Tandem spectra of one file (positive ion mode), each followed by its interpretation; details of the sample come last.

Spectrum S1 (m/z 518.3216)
104.1070;40[C5H14NO+] 146.9821;10[C2H5NaO4P+] 313.2745;8[C19H37O3+] 415.2229;2 459.2493;100[C21H41NaO7P+ loss of C3H9N] 518.3229;5[precursor]
Result: Likely the lipid LPC 16:0 (C24H50NO7P, [M+Na]+). (p = 0.73). It comes off at 7.5 min.

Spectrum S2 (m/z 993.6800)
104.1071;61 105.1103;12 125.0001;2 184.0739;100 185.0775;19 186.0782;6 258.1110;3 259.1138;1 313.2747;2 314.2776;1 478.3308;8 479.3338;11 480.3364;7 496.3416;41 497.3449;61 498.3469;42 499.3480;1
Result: Tentative composition C48H101N2O14P2+. What was isolated is the M+2 isotope of that ion. (p = 0.67). It comes off at 7.6 min.

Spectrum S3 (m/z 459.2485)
146.9821;24[C2H5NaO4P+] 176.9924;1 313.2745;19[C19H37O3+ loss of C2H4NaO4P] 335.2569;1 415.2226;3 459.2493;100[precursor]
Result: Tentatively C=COP(=O)(O)OCC(O)COC(=O)CCCCCCCCCCCCCCC or a related isomer (C21H41O7P, [M+Na]+). Class: Glycerophospholipids. (p = 0.51). It comes off at 7.6 min.
Ranked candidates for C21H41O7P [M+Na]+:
  C=COP(=O)(O)OCC(O)COC(=O)CCCCCCCCCCCCCCC: 25%
  CCCCCCCCCCCCCCCC(=O)OCC(O)COP1(=O)OCCO1 (in silico): 10%
  none of these: 65%

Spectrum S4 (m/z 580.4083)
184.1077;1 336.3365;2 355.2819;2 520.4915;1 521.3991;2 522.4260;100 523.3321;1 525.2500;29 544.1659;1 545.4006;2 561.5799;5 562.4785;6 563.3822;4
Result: Tentative composition C28H59N3O7P+. This scan alone may not settle the call. It comes off at 7.8 min.

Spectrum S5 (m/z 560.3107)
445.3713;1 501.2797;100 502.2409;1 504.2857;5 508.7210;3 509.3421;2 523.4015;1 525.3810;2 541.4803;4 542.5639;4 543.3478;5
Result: Composition C26H52KNO7P+; not identified further. This scan alone may not settle the call. Much of the strong signal is not assigned to this ion. It comes off at 7.9 min.

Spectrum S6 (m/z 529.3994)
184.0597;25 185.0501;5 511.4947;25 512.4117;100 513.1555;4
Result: Tentative composition C32H53N2O4+. This scan alone may not settle the call. Much of the strong signal is not assigned to this ion. It comes off at 7.9 min.

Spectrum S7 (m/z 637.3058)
147.1174;2 239.0477;2 295.1101;1 337.0247;8 393.0875;19[C15H23O8P2+] 394.0908;1 469.1194;5[C21H27O8P2+ loss of C12H24] 525.1820;41[C25H35O8P2+ loss of C8H16] 526.1854;6 581.2442;100[C29H43O8P2+ loss of C4H8] 582.2480;18 637.3076;14[precursor]
Result: Tentative composition C33H51O8P2+. (p = 0.58). It comes off at 7.9 min.
Ranked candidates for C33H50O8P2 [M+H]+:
  CC(C)(C)c1ccc(OP2(=O)OCC3(CO2)COP(=O)(Oc2ccc(C(C)(C)C)cc2C(C)(C)C)OC3)c(C(C)(C)C)c1: 47%
  none of these: 53%

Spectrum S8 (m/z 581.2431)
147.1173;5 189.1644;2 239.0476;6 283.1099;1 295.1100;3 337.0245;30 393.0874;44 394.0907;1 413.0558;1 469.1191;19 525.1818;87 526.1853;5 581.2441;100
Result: Mass differences fit C4H8 to 525.1818. By mass alone: 147.1173 C11H15+. It comes off at 8.0 min.

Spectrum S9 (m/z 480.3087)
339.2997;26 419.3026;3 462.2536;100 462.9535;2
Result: Tentative composition C23H47NO7P+. This scan alone may not settle the call. Much of the strong signal is not assigned to this ion. It comes off at 8.0 min.

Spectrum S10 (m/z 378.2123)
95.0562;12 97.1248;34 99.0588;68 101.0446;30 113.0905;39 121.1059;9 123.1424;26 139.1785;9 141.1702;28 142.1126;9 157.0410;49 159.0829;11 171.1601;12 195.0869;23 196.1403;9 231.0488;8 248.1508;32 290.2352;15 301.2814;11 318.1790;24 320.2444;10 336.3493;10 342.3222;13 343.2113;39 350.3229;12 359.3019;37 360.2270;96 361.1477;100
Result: Tentative composition C17H32NO8+. This scan alone may not settle the call. It comes off at 8.0 min.

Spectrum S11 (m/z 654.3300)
113.0842;6 184.0721;13 283.1126;7[C21H15O+] 331.4081;5 369.1832;35[C19H30O5P+] 406.9691;7 471.0603;6 542.2030;11 581.2450;29[C29H43O8P2+ loss of C4H11N] 597.4600;8 598.2696;60[C29H46NO8P2+ loss of C4H8] 637.3088;42[C33H51O8P2+ loss of NH3] 654.3315;100[precursor]
Result: Tentative composition C33H54NO8P2+. This scan alone may not settle the call. (p = 0.79). It comes off at 8.1 min.

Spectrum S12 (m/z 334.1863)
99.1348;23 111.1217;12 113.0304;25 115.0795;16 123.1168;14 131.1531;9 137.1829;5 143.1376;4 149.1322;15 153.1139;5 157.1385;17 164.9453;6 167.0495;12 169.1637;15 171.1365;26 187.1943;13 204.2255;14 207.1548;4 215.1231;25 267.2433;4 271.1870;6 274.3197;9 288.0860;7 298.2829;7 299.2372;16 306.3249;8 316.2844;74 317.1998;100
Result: By mass alone: 123.1168 C9H15+. It comes off at 8.2 min.

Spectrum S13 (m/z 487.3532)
209.1163;1 333.3109;1 346.2896;24 355.2286;1 357.3118;1 399.2946;2 413.2246;2 426.3159;2 427.2137;2 429.1178;3 431.2280;1 441.3458;1 443.3163;3 451.4343;2 469.3413;100[C29H45N2O3+ loss of H2O] 470.2977;5
Result: Tentative composition C29H47N2O4+. (p = 0.76). It comes off at 8.2 min.

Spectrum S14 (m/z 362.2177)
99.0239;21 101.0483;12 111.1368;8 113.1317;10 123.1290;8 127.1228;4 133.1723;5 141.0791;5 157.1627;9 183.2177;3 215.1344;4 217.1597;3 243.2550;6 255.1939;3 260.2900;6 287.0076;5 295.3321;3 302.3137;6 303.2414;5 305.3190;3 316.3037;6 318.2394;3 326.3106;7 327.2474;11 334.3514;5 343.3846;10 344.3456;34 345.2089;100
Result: Composition C17H32NO7+; not identified further. This scan alone may not settle the call. It comes off at 8.2 min.

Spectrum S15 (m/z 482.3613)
104.1071;100[C5H14NO+] 125.0001;4[C2H6O4P+] 184.0739;22[C5H15NO4P+] 482.3612;65[precursor]
Result: Likely the lipid LPC O-16:0 (C24H52NO6P, [M+H]+). (p = 0.84). It comes off at 8.2 min.

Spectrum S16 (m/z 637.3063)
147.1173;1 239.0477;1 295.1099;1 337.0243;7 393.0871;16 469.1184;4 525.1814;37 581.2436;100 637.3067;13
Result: Mass differences fit C4H8 to 581.2436. Tentative formulas, best first: C29H49O15+, score 0.79. The first would be C29H48O15 as [M+H]+. Assuming C29H49O15+: fragments: 581.2436 C25H41O15+, 525.1814 C21H33O15+, 469.1184 C17H25O15+, 393.0871 C11H21O15+, 337.0243 C7H13O15+. It comes off at 8.3 min.

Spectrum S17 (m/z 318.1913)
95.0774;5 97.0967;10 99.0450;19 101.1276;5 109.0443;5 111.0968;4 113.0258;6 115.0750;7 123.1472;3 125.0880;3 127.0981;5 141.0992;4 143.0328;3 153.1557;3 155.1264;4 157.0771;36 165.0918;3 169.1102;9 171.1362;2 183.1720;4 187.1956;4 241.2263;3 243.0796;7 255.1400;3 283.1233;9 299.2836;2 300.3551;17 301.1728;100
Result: Composition C15H28NO6+; not identified further. This scan alone may not settle the call. Much of the strong signal is not assigned to this ion. It comes off at 8.4 min.

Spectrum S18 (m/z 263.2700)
95.0853;2 104.9923;12 109.1012;3 113.0600;1 121.1013;2 123.0804;3 123.1171;3 132.1385;100[C7H18NO+ loss of C7H17NO] 135.1175;2 137.0607;1 137.0962;3 146.1541;2 147.1172;2 149.1328;1 151.0753;2 161.1335;1 175.1117;2 187.1472;1 203.1070;4 205.0853;2 217.1227;3 217.1596;3 221.1181;2 227.1442;3 245.1172;5 245.1540;9 245.1906;3 245.2268;7
Result: Tentative composition C14H35N2O2+. (p = 0.74). It comes off at 8.5 min.

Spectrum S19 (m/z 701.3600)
189.0316;5[C7H10O4P+] 241.0631;13[C11H14O4P+] 245.0944;21[C11H18O4P+] 297.1259;1 301.1570;3 315.1366;2 345.1468;2 371.1991;4 401.2095;100[C20H34O6P+] 645.2974;1 701.3596;8[precursor]
Result: Tentative composition C35H59O10P2+. (p = 0.75). It comes off at 8.6 min.

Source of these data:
Organism: Homo sapiens
Acquired on: LTQ Velos ETD
Sample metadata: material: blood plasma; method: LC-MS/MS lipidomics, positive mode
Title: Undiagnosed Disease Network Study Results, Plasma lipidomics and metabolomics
